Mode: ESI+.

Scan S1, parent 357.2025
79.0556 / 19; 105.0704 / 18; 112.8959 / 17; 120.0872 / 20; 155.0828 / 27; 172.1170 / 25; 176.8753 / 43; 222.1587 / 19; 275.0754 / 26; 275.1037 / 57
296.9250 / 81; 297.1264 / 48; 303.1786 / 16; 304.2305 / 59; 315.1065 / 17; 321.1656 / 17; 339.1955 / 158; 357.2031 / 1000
Best ion formula, uncertain: C20H30NaO4+. tR 0.5 min.

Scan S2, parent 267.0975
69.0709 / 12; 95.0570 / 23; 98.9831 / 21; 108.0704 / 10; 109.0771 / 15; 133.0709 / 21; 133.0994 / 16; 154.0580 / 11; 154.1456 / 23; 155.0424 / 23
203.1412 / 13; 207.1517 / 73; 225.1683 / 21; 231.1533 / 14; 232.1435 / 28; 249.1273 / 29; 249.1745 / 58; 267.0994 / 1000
Fragments with one fitting formula: 109.0771 C6H9N2+, 69.0709 C5H9+. tR 0.5 min.

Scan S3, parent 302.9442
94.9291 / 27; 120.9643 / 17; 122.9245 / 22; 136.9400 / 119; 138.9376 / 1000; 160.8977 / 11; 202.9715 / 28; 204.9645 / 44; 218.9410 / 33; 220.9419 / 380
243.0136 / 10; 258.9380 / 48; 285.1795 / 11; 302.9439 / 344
Likely inorganic or metal-containing ion. (p = 0.80). tR 0.4 min.

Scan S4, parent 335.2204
91.0567 / 37; 117.0695 / 56 [C9H9+]; 121.0661 / 51 [C8H9O+]; 131.0855 / 39 [C10H11+]; 136.9392 / 97; 138.9380 / 85; 149.0979 / 43; 151.1138 / 49; 155.0827 / 47; 159.0816 / 51 [C11H11O+]
176.8747 / 46; 234.9182 / 36; 236.9155 / 120; 275.1000 / 36; 281.1913 / 49 [C20H25O+ (loss of 3 H2O)]; 299.2018 / 149 [C20H27O2+ (loss of 2 H2O)]; 317.2099 / 448 [C20H29O3+ (loss of H2O)]; 335.2205 / 1000 [C20H31O4+ (precursor)]
Best ion formula, uncertain: C20H31O4+. (p = 0.65). tR 0.5 min.

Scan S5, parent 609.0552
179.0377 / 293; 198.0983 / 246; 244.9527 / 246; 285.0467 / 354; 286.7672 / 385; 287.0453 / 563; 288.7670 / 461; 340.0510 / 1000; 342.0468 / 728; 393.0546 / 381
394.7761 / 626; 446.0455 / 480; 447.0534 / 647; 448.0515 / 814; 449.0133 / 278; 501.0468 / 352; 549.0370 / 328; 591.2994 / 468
Likely inorganic or metal-containing ion. A better scan would help confirm this. (p = 0.78). tR 0.4 min.

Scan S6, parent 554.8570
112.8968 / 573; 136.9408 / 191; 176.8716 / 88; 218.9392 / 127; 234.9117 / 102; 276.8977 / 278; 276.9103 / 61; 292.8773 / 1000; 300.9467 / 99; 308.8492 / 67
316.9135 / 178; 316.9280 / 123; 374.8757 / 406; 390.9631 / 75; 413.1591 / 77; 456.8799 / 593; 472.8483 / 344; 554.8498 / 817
Likely inorganic or metal-containing ion. (p = 0.80). tR 0.4 min.

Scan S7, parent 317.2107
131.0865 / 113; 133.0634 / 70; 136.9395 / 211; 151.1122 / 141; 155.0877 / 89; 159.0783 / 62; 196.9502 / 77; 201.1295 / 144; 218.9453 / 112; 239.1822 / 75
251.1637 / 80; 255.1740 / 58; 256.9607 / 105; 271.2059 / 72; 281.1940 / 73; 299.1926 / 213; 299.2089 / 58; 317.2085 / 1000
Mass differences fit CH2O2 to 271.2059. Fragments with one fitting formula: 131.0865 C10H11+. tR 0.5 min.

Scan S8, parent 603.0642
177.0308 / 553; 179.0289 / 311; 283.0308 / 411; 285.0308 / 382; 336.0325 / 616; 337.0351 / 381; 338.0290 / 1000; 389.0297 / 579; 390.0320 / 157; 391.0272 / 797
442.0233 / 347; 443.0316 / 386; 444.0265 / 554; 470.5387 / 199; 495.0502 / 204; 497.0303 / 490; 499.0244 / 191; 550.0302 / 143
Likely inorganic or metal-containing ion. A better scan would help confirm this. (p = 0.77). tR 0.3 min.

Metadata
Organism or sample type: Rattus norvegicus
Feeding state: Fast
Time: 52 weeks of diet
Genotype: low capacity runner
Treatment: ad libitum feeding
Method: reversed phase LC-QTOF
Material: plasma
Data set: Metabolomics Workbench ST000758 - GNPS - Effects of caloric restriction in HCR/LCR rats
